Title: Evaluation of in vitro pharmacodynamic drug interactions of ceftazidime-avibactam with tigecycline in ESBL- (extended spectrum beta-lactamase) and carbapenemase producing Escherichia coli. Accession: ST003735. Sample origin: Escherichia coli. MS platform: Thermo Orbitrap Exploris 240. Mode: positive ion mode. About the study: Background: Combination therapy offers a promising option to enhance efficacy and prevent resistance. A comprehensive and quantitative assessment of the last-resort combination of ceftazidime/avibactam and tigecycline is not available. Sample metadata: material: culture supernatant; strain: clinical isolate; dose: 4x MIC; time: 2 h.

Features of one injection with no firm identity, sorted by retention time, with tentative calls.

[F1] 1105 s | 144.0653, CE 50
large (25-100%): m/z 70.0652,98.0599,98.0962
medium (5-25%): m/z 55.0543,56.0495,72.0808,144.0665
Likely formula C6H9NO3 ([M+H]+, ion C6H10NO3+). Some main peaks are unassigned, so the spectrum may be mixed. The spectrum may be mixed.

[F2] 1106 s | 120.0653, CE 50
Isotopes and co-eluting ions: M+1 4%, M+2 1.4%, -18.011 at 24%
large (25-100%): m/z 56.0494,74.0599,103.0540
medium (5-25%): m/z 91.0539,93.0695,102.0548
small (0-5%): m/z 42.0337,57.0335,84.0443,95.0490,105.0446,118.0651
The ion is C4H10NO3+.
Peak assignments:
- m/z 56.0494 C3H6N+ loss of CH2O2 + H2O
- m/z 57.0335 C3H5O+ loss of CH5NO2
- m/z 74.0599 C3H8NO+ loss of CH2O2
- m/z 102.0548 C4H8NO2+ loss of H2O

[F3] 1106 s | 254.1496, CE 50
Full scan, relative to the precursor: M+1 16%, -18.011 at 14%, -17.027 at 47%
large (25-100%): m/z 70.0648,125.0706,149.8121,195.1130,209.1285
Ion formula probably C12H20N3O3+.
Peak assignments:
- m/z 70.0648 C4H8N+ loss of C8H12N2O3
- m/z 125.0706 C6H9N2O+ loss of C6H11NO2
- m/z 195.1130 C10H15N2O2+ loss of C2H5NO
- m/z 209.1285 C11H17N2O2+ loss of CH3NO

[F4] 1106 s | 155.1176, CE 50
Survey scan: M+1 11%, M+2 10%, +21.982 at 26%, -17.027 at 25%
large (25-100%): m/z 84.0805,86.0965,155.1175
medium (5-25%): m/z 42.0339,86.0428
Likely formula C8H14N2O ([M+H]+, ion C8H15N2O+).
Peak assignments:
- m/z 42.0339 C2H4N+ loss of C6H11NO
- m/z 84.0805 C5H10N+ loss of C3H5NO
- m/z 86.0965 C5H12N+ loss of C3H3NO
- m/z 155.1175 C8H15N2O+ (precursor)

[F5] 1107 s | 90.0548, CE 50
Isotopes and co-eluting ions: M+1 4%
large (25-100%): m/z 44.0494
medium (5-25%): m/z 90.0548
[M+H]+ of C3H7NO2; best candidate, uncertain: Alanine, CC(N)C(=O)O.
Peak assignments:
- m/z 44.0494 C2H6N+ loss of CH2O2
- m/z 90.0548 C3H8NO2+ (precursor)
Ranked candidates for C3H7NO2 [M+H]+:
- Alanine, CC(N)C(=O)O 0.51
- Sarcosine, CNCC(=O)O 0.13
- something else 0.36

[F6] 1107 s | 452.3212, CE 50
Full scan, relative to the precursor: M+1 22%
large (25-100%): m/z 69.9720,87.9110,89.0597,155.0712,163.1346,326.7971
Ion formula probably C22H46NO8+. A better scan would help confirm this.

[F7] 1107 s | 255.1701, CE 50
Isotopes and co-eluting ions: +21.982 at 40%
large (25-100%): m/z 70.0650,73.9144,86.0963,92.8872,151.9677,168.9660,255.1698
Ion formula probably C13H23N2O3+.
Peak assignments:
- m/z 70.0650 C4H8N+ loss of C9H15NO3
- m/z 86.0963 C5H12N+ loss of C8H11NO3
- m/z 255.1698 C13H23N2O3+ (precursor)

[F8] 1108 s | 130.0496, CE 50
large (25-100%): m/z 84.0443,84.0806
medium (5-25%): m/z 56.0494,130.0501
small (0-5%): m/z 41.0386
The ion is C5H8NO3+. Some main peaks are unassigned, so the spectrum may be mixed. The spectrum may be mixed.

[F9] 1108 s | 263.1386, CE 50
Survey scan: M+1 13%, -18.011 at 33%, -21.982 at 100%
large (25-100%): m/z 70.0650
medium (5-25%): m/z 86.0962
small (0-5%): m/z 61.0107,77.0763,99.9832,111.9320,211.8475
[M+H]+ of C14H18N2O3; a weak lead is Prolylyphenylalanine, O=C(O)C(Cc1ccccc1)NC(=O)C1CCCN1 or something close to it. A better scan would help confirm this.
Peak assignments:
- m/z 70.0650 C4H8N+ loss of C10H11NO3
- m/z 86.0962 C5H12N+ loss of C9H7NO3
Ranked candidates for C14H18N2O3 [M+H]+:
- Prolylyphenylalanine, O=C(O)C(Cc1ccccc1)NC(=O)C1CCCN1 0.63
- something else 0.37

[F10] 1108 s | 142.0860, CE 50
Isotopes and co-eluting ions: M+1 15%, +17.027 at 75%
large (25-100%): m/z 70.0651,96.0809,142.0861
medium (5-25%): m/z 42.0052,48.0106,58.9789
Likely formula C7H11NO2 ([M+H]+, ion C7H12NO2+).
Peak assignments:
- m/z 70.0651 C4H8N+ loss of C3H4O2
- m/z 96.0809 C6H10N+ loss of CH2O2
- m/z 142.0861 C7H12NO2+ (precursor)

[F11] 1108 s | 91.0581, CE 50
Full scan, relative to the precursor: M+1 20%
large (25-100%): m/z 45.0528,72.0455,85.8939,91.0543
The ion is C3H8NO2+. What was isolated is the M+1 isotope of that ion.

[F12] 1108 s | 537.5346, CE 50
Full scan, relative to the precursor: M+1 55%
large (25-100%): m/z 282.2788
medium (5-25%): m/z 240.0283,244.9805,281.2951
[M+H]+ of C34H68N2O2; a weak lead is N-[2-(hexadecanoylamino)ethyl]hexadecanamide, CCCCCCCCCCCCCCCC(=O)NCCNC(=O)CCCCCCCCCCCCCCC or something close to it. Class: Fatty Acyls.
Peak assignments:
- m/z 281.2951 C18H37N2+
- m/z 282.2788 C18H36NO+
Ranked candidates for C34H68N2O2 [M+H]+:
- N-[2-(hexadecanoylamino)ethyl]hexadecanamide, CCCCCCCCCCCCCCCC(=O)NCCNC(=O)CCCCCCCCCCCCCCC 0.53
- 2-hexyl-N-[2-(2-hexyldecanoylamino)ethyl]decanamide, CCCCCCCCC(CCCCCC)C(=O)NCCNC(=O)C(CCCCCC)CCCCCCCC 0.10
- something else 0.37

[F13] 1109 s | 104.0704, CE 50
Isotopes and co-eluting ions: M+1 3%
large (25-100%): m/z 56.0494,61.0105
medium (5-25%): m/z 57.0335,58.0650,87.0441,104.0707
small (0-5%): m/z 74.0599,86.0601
Likely formula C4H9NO2 ([M+H]+, ion C4H10NO2+).
Peak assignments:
- m/z 56.0494 C3H6N+ loss of CH4O2
- m/z 57.0335 C3H5O+ loss of CH5NO
- m/z 58.0650 C3H8N+ loss of CH2O2
- m/z 87.0441 C4H7O2+ loss of NH3
- m/z 104.0707 C4H10NO2+ (precursor)
Ranked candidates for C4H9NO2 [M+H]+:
- (3-aminooxetan-3-yl)methanol, NC1(CO)COC1 0.11
- something else 0.89

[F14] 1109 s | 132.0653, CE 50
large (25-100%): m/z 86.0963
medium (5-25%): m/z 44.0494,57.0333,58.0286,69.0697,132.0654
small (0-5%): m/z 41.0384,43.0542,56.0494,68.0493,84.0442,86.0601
The ion is C5H10NO3+. Some main peaks are unassigned, so the spectrum may be mixed. The spectrum may be mixed.

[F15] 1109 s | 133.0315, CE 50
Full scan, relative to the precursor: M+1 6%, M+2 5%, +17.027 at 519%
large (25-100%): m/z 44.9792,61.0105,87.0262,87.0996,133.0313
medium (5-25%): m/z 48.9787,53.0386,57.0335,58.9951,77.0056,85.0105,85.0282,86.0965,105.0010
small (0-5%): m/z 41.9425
Likely formula C5H8O2S ([M+H]+, ion C5H9O2S+).
Peak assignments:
- m/z 44.9792 CHS+ loss of C4H8O2
- m/z 53.0386 C4H5+ loss of CH4O2S
- m/z 57.0335 C3H5O+ loss of C2H4OS
- m/z 58.9951 C2H3S+ loss of C3H6O2
- m/z 61.0105 C2H5S+ loss of C3H4O2
- m/z 77.0056 C2H5OS+ loss of C3H4O
- m/z 85.0105 C4H5S+ loss of CH4O2
- m/z 85.0282 C4H5O2+ loss of CH4S
- m/z 87.0262 C4H7S+ loss of CH2O2
- m/z 105.0010 C3H5O2S+ loss of C2H4
- m/z 133.0313 C5H9O2S+ (precursor)
Ranked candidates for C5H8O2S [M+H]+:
- 3-methylsulfanyloxolan-2-one, CSC1CCOC1=O 0.19
- something else 0.81
